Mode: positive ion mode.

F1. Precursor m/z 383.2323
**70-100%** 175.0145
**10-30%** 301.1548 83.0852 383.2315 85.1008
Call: Tentative formulas, best first: C21H36O4P+, score 0.54. Top candidate: [M+H]+ of C21H35O4P. If C21H36O4P+: peaks explained: 301.1548 C15H26O4P+, 175.0145 C6H8O4P+, 85.1008 C6H13+, 83.0852 C6H11+. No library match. It comes off at 655 s.

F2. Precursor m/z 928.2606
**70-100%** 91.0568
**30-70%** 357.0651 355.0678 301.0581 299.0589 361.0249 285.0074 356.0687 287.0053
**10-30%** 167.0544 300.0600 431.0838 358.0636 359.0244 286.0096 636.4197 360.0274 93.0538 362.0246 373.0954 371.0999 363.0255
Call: Formula: undetermined. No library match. It comes off at 739 s.

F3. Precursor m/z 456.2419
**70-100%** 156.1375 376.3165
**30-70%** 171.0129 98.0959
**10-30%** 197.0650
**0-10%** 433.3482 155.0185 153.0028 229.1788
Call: Formula: undetermined. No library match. It comes off at 661 s.

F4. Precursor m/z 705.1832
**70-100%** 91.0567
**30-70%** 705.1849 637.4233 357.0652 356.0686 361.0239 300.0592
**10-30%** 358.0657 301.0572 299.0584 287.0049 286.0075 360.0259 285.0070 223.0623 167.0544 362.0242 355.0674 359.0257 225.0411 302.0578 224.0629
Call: Formula: undetermined. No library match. It comes off at 707 s.

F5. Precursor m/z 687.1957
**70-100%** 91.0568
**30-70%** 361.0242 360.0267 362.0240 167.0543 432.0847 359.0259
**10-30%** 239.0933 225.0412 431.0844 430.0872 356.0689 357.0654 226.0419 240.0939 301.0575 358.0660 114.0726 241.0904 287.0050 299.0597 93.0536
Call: Formula: undetermined. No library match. It comes off at 680 s.

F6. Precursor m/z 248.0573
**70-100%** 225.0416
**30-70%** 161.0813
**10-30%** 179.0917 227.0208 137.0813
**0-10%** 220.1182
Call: Formula: undetermined. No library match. It comes off at 667 s.

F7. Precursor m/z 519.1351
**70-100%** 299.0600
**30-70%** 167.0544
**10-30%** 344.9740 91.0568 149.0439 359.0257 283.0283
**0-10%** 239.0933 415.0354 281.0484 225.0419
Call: Likely siloxane background ion. Estimated probability 0.95. It comes off at 668 s.

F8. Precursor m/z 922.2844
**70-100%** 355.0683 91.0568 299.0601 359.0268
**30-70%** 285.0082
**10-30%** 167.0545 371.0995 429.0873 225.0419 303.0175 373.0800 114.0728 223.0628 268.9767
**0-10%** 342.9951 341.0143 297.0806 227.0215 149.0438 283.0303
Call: Likely siloxane background ion. Estimated probability 0.95. It comes off at 662 s.

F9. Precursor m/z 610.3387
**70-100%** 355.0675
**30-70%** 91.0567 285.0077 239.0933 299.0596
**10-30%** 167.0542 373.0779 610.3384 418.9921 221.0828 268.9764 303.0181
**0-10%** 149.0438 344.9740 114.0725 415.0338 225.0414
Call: Likely siloxane background ion. Estimated probability 0.95. It comes off at 781 s.

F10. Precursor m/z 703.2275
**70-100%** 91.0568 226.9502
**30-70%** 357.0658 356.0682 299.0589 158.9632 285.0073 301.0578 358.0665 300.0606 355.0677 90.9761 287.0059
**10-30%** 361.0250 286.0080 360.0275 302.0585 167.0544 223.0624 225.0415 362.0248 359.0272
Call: Formula: undetermined. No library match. It comes off at 702 s.

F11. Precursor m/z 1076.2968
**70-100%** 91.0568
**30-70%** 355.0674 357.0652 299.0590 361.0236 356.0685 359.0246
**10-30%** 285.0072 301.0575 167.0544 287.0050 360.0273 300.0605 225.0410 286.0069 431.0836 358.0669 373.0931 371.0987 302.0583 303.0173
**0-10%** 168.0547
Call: Formula: undetermined. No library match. It comes off at 738 s.

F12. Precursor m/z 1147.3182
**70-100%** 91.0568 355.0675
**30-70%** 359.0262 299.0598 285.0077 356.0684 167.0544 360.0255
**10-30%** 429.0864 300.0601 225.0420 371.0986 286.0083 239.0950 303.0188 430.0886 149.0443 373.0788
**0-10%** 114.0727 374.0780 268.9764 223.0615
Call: Likely siloxane background ion. Estimated probability 0.95. It comes off at 777 s.

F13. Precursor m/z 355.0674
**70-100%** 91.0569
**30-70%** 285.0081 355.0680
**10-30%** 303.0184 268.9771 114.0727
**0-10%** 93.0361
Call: Likely siloxane background ion. Estimated probability 0.95. It comes off at 667 s.

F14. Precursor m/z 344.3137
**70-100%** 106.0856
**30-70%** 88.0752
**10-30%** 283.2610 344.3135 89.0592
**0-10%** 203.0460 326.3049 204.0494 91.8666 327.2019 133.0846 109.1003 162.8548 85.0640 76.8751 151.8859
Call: Likely N,N-bis(2-hydroxyethyl)hexadecanamide, CCCCCCCCCCCCCCCC(=O)N(CCO)CCO or a close isomer (C20H41NO3, [M+H]+). Class: Fatty Acyls. Estimated probability 0.76. It comes off at 643 s.
Peak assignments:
- 85.0640 C5H9O+
- 88.0752 C4H10NO+
- 106.0856 C4H12NO2+
- 109.1003 C8H13+
- 283.2610 C18H35O2+ (loss of C2H7NO)
- 344.3135 precursor
Chance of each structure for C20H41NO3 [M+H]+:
- N,N-bis(2-hydroxyethyl)hexadecanamide, CCCCCCCCCCCCCCCC(=O)N(CCO)CCO, p=0.76
- not listed, p=0.24

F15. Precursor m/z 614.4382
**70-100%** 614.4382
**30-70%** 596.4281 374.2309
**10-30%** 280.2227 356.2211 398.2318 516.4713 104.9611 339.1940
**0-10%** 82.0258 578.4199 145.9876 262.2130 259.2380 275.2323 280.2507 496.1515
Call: Ion formula probably C32H65NNaO6S+. Estimated probability 0.54. It comes off at 720 s.
Peak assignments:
- 82.0258 C2H5NNaO+
- 104.9611 H2NaO3S+
- 145.9876 C2H5NNaO3S+
- 262.2130 C15H29NNaO+
- 275.2323 C17H32NaO+
- 280.2227 C15H31NNaO2+
- 339.1940 C17H32NaO3S+
- 356.2211 C17H35NNaO3S+
- 374.2309 C17H37NNaO4S+
- 398.2318 C19H37NNaO4S+
- 516.4713 C32H63NNaO2+ (loss of H2O4S)
- 596.4281 C32H63NNaO5S+ (loss of H2O)
- 614.4382 precursor
Chance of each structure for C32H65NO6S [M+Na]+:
- CC(C)CCCCCCCCCCCC(O)C(CS(=O)(=O)O)NC(=O)C(O)CCCCCCCCCCC(C)C, p=0.19
- not listed, p=0.81

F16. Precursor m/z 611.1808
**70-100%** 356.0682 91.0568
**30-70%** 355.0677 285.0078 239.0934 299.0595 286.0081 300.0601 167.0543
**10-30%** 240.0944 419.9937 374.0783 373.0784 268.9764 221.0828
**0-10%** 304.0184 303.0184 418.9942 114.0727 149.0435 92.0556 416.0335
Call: Formula: undetermined. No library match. It comes off at 778 s.

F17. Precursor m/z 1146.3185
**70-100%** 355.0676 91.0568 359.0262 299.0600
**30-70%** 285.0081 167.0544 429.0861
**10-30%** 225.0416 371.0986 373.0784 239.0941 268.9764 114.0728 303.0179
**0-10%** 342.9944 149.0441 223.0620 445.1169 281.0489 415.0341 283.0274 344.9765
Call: Likely siloxane background ion. Estimated probability 0.95. It comes off at 768 s.

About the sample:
Acquired on: Q Exactive
Sample metadata: run type: blank
Title: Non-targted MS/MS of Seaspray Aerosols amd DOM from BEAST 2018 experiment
Keywords: DOM, Seaspray, Aerosol
MassIVE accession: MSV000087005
